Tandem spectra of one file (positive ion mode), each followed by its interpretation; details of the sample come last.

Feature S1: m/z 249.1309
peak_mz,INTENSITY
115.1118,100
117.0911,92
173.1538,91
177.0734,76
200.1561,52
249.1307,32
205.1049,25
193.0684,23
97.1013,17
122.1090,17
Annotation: Best ion formula, uncertain: C15H21OS+. A better scan would help confirm this. It comes off at 8.2 min.
Peaks:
  97.1013: C7H13+ (loss of C8H8OS)
  115.1118: C7H15O+ (loss of C8H6S)
  177.0734: C11H13S+ (loss of C4H8O)
  193.0684: C11H13OS+ (loss of C4H8)
  200.1561: C15H20+•
  205.1049: C13H17S+ (loss of C2H4O)
  249.1307: C15H21OS+ precursor

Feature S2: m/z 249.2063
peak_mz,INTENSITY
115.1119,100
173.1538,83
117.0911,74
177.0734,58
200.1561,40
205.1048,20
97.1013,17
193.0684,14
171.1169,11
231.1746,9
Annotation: Likely formula C13H28O4 ([M+H]+, ion C13H29O4+). Likely class: Organooxygen compounds. It comes off at 8.2 min.
Peaks:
  97.1013: C7H13+ (loss of C6H16O4)
  115.1119: C7H15O+ (loss of C6H14O3)
  117.0911: C6H13O2+ (loss of C7H16O2)
  173.1538: C10H21O2+ (loss of C3H8O2)

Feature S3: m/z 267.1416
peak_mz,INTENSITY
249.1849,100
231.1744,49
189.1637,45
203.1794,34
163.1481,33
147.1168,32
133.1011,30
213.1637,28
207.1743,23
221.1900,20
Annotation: Likely formula C15H22O2S ([M+H]+, ion C15H23O2S+). A better scan would help confirm this. It comes off at 8.3 min.
Peaks:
  133.1011: C10H13+ (loss of C5H10O2S)
  147.1168: C11H15+ (loss of C4H8O2S)
  163.1481: C12H19+ (loss of C3H4O2S)
  189.1637: C14H21+ (loss of CH2O2S)
  203.1794: C15H23+ (loss of O2S)
  207.1743: C14H23O+ (loss of COS)

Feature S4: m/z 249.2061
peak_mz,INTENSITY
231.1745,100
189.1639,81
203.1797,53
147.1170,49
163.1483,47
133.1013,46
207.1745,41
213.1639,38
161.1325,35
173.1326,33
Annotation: Best ion formula, uncertain: C13H29O4+. A better scan would help confirm this. It comes off at 8.3 min.

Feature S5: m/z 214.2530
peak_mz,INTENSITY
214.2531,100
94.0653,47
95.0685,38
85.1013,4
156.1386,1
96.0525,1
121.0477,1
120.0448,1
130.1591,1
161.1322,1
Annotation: The ion is C14H32N+. It comes off at 8.4 min.

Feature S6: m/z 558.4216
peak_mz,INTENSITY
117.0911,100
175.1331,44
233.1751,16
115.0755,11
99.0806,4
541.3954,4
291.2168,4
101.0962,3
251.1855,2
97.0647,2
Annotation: [M+NH4]+ of C27H56O10; best candidate, uncertain: PPG (9), CC(O)COC(C)COC(C)COC(C)COC(C)COC(C)COC(C)COC(C)COC(C)CO. Likely class: Organooxygen compounds. It comes off at 8.6 min.
Peaks:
  99.0806: C6H11O+
  115.0755: C6H11O2+
  117.0911: C6H13O2+
  175.1331: C9H19O3+
  233.1751: C12H25O4+
  291.2168: C15H31O5+
  541.3954: C27H57O10+ (loss of NH3)
Ranked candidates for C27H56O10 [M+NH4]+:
  PPG (9), CC(O)COC(C)COC(C)COC(C)COC(C)COC(C)COC(C)COC(C)COC(C)CO, p=67%
  not listed, p=33%

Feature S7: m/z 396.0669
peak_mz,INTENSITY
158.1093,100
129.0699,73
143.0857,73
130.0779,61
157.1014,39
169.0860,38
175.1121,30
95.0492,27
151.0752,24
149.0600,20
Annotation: Formula candidates: C11H20NNaO11P+ (score 0.73, explains 100%); C15H14N3O10+ (score 0.14, explains 91%). The first would be C11H20NO11P as [M+Na]+. Under C11H20NNaO11P+: fragment formulas: 169.0860 C9H13O3+, 151.0752 C9H11O2+, 149.0600 C9H9O2+, 143.0857 C11H11+, 129.0699 C10H9+, 95.0492 C6H7O+. It comes off at 8.8 min.

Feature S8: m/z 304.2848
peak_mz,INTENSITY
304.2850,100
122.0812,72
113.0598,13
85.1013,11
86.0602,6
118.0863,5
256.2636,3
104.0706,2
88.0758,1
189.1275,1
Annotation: Tentatively N,N-bis(2-hydroxyethyl)tridecan-1-amine oxide, CCCCCCCCCCCCC[N+]([O-])(CCO)CCO or a related isomer (C17H37NO3, [M+H]+). Likely class: Organonitrogen compounds. It comes off at 8.8 min.
Peaks:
  85.1013: C6H13+
  86.0602: C4H8NO+
  113.0598: C6H9O2+ (loss of C11H29NO)
  118.0863: C5H12NO2+ (loss of C12H26O)
  122.0812: C4H12NO3+ (loss of C13H26)
  256.2636: C16H34NO+ (loss of CH4O2)
  304.2850: C17H38NO3+ precursor
Ranked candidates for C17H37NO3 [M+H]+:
  N,N-bis(2-hydroxyethyl)tridecan-1-amine oxide, CCCCCCCCCCCCC[N+]([O-])(CCO)CCO, p=63%
  not listed, p=37%

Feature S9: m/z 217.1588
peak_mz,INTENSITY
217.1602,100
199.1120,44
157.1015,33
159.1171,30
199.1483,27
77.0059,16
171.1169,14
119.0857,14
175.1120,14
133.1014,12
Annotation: The ion is C15H21O+. It comes off at 9.0 min.
Peaks:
  119.0857: C9H11+ (loss of C6H10O)
  133.1014: C10H13+ (loss of C5H8O)
  157.1015: C12H13+ (loss of C3H8O)
  159.1171: C12H15+ (loss of C3H6O)
  171.1169: C13H15+ (loss of C2H6O)
  175.1120: C12H15O+ (loss of C3H6)
  199.1483: C15H19+ (loss of H2O)
  217.1602: C15H21O+ precursor

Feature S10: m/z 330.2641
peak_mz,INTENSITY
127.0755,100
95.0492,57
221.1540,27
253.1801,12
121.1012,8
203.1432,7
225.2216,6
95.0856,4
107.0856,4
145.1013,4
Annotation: Likely formula C18H32O4 ([M+NH4]+, ion C18H36NO4+). It comes off at 9.0 min.
Peaks:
  95.0492: C6H7O+
  95.0856: C7H11+
  121.1012: C9H13+
  127.0755: C7H11O2+
  225.2216: C15H29O+ (loss of C3H7NO3)
  253.1801: C15H25O3+ (loss of C3H11NO)

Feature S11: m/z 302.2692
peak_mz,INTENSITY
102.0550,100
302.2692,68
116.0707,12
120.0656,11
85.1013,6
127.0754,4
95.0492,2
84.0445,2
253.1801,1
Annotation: Tentatively CCCCCCCCCCCCCNC(C(=O)O)C(C)O or a related isomer (C17H35NO3, [M+H]+). Likely class: Carboxylic acids and derivatives. It comes off at 9.1 min.
Peaks:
  85.1013: C6H13+
  102.0550: C4H8NO2+
  116.0707: C5H10NO2+ (loss of C12H26O)
  120.0656: C4H10NO3+ (loss of C13H26)
  302.2692: C17H36NO3+ precursor
Ranked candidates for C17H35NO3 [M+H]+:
  CCCCCCCCCCCCCNC(C(=O)O)C(C)O, p=62%
  not listed, p=38%

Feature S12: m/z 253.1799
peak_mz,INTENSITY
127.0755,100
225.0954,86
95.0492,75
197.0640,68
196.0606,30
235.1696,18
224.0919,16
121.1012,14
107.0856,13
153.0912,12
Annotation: Likely formula C15H24O3 ([M+H]+, ion C15H25O3+). It comes off at 9.1 min.
Peaks:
  95.0492: C6H7O+ (loss of C9H18O2)
  107.0856: C8H11+ (loss of C7H14O3)
  121.1012: C9H13+ (loss of C6H12O3)
  127.0755: C7H11O2+ (loss of C8H14O)
  153.0912: C9H13O2+ (loss of C6H12O)
  235.1696: C15H23O2+ (loss of H2O)

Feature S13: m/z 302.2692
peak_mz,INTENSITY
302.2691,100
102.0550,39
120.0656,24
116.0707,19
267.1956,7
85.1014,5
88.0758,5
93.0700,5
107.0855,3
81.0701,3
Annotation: Tentatively CCCCCCCCCCCCCNC(C(=O)O)C(C)O or a related isomer (C17H35NO3, [M+H]+). It comes off at 9.2 min.
Peaks:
  81.0701: C6H9+
  85.1014: C6H13+
  88.0758: C4H10NO+
  93.0700: C7H9+
  102.0550: C4H8NO2+
  107.0855: C8H11+ (loss of C9H25NO3)
  116.0707: C5H10NO2+ (loss of C12H26O)
  120.0656: C4H10NO3+ (loss of C13H26)
  302.2691: C17H36NO3+ precursor
Ranked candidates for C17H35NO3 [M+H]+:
  CCCCCCCCCCCCCNC(C(=O)O)C(C)O, p=35%
  not listed, p=65%

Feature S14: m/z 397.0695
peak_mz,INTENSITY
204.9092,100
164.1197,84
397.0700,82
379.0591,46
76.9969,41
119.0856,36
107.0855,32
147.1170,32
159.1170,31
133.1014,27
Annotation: Precursor loses H2O to 379.0591. Small ions: 159.1170 C12H15+, 147.1170 C11H15+, 133.1014 C10H13+, 119.0856 C9H11+, 107.0855 C8H11+. It comes off at 9.2 min.

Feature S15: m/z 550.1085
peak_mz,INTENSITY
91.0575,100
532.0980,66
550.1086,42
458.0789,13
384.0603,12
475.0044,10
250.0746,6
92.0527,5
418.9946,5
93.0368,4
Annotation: Formula candidates: C28H25NO7PS+ (score 0.10, explains 81%). Precursor loses H2O to 532.0980. It comes off at 9.3 min.

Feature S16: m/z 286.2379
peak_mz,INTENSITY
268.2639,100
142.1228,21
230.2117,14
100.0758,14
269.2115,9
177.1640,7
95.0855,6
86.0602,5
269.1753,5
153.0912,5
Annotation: The ion is C16H32NO3+. It comes off at 9.3 min.

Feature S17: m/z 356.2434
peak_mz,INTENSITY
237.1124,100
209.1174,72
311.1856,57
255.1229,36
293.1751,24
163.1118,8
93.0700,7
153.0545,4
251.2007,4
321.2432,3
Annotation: Likely formula C19H30O5 ([M+NH4]+, ion C19H34NO5+). It comes off at 9.4 min.
Peaks:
  93.0700: C7H9+
  153.0545: C8H9O3+
  163.1118: C11H15O+ (loss of C8H19NO4)
  209.1174: C12H17O3+ (loss of C7H17NO2)
  255.1229: C13H19O5+ (loss of C6H15N)
  293.1751: C17H25O4+ (loss of C2H9NO)
  311.1856: C17H27O5+ (loss of C2H7N)

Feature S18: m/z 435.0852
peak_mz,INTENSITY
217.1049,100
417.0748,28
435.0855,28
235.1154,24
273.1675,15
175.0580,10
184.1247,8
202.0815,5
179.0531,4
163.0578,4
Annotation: Formula candidates: C21H24O4PS2+ (score 0.55, explains 93%); C19H19N2O8S+ (score 0.44, explains 87%). Under C21H24O4PS2+: fragments: 417.0748 C21H22O3PS2+, 235.1154 C14H19OS+, 217.1049 C14H17S+, 175.0580 C11H11S+. Precursor loses H2O to 417.0748. It comes off at 9.4 min.

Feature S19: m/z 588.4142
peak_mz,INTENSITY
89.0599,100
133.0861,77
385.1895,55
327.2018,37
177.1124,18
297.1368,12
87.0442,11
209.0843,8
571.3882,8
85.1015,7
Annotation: Best ion formula, uncertain: C28H62NO9S+. It comes off at 9.5 min.
Peaks:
  85.1015: C6H13+
  87.0442: C4H7O2+
  89.0599: C4H9O2+
  133.0861: C6H13O3+
  177.1124: C8H17O4+
  209.0843: C8H17O4S+
  297.1368: C12H25O6S+
  327.2018: C14H31O8+
  571.3882: C28H59O9S+ (loss of NH3)

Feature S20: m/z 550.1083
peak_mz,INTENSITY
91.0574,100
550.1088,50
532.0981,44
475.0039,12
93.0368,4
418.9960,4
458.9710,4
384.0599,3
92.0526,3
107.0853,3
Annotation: Formula candidates: C17H28NO17S+ (score 0.13, explains 72%). Precursor loses H2O to 532.0981. It comes off at 9.5 min.

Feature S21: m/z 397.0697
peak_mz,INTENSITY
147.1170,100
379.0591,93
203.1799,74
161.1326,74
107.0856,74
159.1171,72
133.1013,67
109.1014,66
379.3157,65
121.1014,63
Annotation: Precursor loses H2O to 379.0591. Small ions: 161.1326 C12H17+, 159.1171 C12H15+, 147.1170 C11H15+, 133.1013 C10H13+, 121.1014 C9H13+, 109.1014 C8H13+, 107.0856 C8H11+. It comes off at 9.6 min.

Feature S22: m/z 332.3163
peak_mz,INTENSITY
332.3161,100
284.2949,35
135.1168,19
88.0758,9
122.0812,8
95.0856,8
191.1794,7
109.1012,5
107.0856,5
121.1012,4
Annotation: Best ion formula, uncertain: C19H42NO3+. A better scan would help confirm this. It comes off at 9.8 min.
Peaks:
  88.0758: C4H10NO+
  95.0856: C7H11+
  107.0856: C8H11+
  109.1012: C8H13+
  121.1012: C9H13+
  122.0812: C4H12NO3+
  135.1168: C10H15+ (loss of C9H27NO3)
  284.2949: C18H38NO+ (loss of CH4O2)
  332.3161: C19H42NO3+ precursor

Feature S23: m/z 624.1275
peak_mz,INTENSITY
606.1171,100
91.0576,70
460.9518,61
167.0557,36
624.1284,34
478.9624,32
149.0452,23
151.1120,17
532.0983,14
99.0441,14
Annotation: Precursor loses H2O to 606.1171. Small ions: 151.1120 C10H15O+, 99.0441 C5H7O2+. It comes off at 9.8 min.

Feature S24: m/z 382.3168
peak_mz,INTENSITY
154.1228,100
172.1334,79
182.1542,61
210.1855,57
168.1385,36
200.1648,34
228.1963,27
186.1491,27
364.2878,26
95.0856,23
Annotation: Best ion formula, uncertain: C19H44NO6+. A better scan would help confirm this. It comes off at 9.8 min.
Peaks:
  95.0856: C7H11+
  154.1228: C9H16NO+
  168.1385: C10H18NO+
  172.1334: C9H18NO2+
  182.1542: C11H20NO+
  186.1491: C10H20NO2+ (loss of C9H24O4)
  200.1648: C11H22NO2+ (loss of C8H22O4)
  210.1855: C13H24NO+ (loss of C6H20O5)

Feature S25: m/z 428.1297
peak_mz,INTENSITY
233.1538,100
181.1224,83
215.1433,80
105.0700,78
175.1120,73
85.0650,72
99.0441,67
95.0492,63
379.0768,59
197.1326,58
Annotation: Formula candidates: C17H22N3O10+ (score 0.80, explains 96%). The first would be C17H21N3O10 as [M+H]+. Under C17H22N3O10+: fragments: 379.0768 C16H15N2O9+, 233.1538 C15H21O2+, 215.1433 C15H19O+, 197.1326 C15H17+, 181.1224 C11H17O2+, 175.1120 C12H15O+, 105.0700 C8H9+, 99.0441 C5H7O2+, 95.0492 C6H7O+, 85.0650 C5H9O+. It comes off at 9.8 min.

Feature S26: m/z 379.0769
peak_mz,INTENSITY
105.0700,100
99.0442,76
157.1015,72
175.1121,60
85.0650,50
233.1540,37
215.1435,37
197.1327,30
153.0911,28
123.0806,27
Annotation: Formula candidates: C16H20BrN4O2+ (score 0.29, explains 95%). Small ions: 157.1015 C12H13+, 153.0911 C9H13O2+, 123.0806 C8H11O+, 105.0700 C8H9+, 99.0442 C5H7O2+, 85.0650 C5H9O+. It comes off at 9.9 min.

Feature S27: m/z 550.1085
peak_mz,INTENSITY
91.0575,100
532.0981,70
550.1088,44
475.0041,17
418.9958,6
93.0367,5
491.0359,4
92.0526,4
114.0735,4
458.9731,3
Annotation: Precursor loses H2O to 532.0981. It comes off at 9.9 min.

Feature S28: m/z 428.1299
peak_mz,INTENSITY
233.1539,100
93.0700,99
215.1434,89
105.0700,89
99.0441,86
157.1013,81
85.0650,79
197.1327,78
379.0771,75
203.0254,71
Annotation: Small ions: 157.1013 C12H13+, 105.0700 C8H9+, 99.0441 C5H7O2+, 93.0700 C7H9+, 85.0650 C5H9O+. It comes off at 10.0 min.

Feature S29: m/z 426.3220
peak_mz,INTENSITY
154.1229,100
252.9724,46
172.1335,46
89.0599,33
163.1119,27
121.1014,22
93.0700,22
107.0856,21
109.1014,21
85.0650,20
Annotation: Best ion formula, uncertain: C24H44NO5+. A better scan would help confirm this. It comes off at 10.0 min.
Peaks:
  85.0650: C5H9O+
  93.0700: C7H9+
  107.0856: C8H11+
  109.1014: C8H13+
  121.1014: C9H13+
  154.1229: C9H16NO+
  163.1119: C11H15O+
  172.1335: C9H18NO2+

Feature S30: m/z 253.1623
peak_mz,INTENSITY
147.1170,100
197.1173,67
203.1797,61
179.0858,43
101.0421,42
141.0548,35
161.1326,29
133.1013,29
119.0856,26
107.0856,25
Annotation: Best ion formula, uncertain: C15H25OS+. A better scan would help confirm this. It comes off at 10.0 min.
Peaks:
  101.0421: C5H9S+ (loss of C10H16O)
  107.0856: C8H11+ (loss of C7H14OS)
  119.0856: C9H11+ (loss of C6H14OS)
  133.1013: C10H13+ (loss of C5H12OS)
  147.1170: C11H15+ (loss of C4H10OS)
  161.1326: C12H17+ (loss of C3H8OS)
  203.1797: C15H23+ (loss of H2OS)

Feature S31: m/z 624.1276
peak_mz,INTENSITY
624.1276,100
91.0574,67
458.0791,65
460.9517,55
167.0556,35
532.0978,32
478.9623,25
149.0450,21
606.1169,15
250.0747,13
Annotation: Precursor loses H2O to 606.1169. Small ions: 149.0450 C5H9O5+. It comes off at 10.1 min.

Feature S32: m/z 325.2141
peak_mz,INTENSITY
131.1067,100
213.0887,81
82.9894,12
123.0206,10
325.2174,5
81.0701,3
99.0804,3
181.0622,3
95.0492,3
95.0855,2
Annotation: Best ion formula, uncertain: C15H34O5P+. It comes off at 10.1 min.
Peaks:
  82.9894: H4O3P+
  123.0206: C3H8O3P+
  131.1067: C7H15O2+ (loss of C8H19O3P)
  213.0887: C7H18O5P+ (loss of C8H16)
  325.2174: C15H34O5P+ precursor

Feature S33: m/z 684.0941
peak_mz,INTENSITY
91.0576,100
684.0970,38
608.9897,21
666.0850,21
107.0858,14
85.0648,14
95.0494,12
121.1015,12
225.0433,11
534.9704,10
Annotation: Precursor loses H2O to 666.0850. Small ions: 121.1015 C9H13+, 107.0858 C8H11+, 95.0494 C6H7O+, 85.0648 C5H9O+. It comes off at 10.2 min.

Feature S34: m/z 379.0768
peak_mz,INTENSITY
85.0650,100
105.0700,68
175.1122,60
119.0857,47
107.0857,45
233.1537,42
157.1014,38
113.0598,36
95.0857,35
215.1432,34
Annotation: Formula candidates: C16H20BrN4O2+ (score 0.33, explains 95%); C16H15N2O9+ (score 0.19, explains 86%); C19H20ClO4S+ (score 0.12, explains 95%). Small ions: 157.1014 C12H13+, 119.0857 C9H11+, 113.0598 C6H9O2+, 107.0857 C8H11+, 105.0700 C8H9+, 95.0857 C7H11+, 85.0650 C5H9O+. It comes off at 10.2 min.

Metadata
Source given for the study: environmental samples
MS platform: Q Exactive
Study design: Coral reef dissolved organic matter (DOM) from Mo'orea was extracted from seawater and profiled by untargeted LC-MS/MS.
Material: seawater DOM (PPL extract)
Setting: coral reef, Mo'orea
Method: Q Exactive LC-MS/MS, PPL extract
Dataset: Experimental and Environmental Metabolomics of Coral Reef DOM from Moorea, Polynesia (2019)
